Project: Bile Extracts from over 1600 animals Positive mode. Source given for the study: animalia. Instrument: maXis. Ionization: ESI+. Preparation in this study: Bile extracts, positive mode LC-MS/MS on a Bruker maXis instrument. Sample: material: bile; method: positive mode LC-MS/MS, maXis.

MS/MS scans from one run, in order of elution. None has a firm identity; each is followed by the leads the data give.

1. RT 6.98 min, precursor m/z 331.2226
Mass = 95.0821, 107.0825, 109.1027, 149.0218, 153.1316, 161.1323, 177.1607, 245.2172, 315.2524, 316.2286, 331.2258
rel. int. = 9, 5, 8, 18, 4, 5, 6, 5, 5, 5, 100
ann = -, -, C8H13+, -, -, C12H17+, -, -, -, -, precursor
A weak lead: FA 19:3;O, C19H32O3, [M+Na]+. Another ion of the same compound would help confirm this. Confidence 0.52.

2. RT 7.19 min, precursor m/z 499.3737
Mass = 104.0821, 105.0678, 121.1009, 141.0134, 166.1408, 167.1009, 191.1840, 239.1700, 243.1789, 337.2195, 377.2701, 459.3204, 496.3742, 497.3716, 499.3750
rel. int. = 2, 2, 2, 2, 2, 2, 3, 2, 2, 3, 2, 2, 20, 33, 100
Ion formula probably C32H51O4+. This scan alone may not settle the call.

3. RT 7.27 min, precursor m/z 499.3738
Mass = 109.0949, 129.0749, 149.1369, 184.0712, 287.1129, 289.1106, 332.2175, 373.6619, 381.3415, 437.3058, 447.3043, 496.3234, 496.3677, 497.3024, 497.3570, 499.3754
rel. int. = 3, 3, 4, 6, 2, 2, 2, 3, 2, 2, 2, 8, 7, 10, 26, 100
Ion formula probably C32H51O4+. This scan alone may not settle the call.
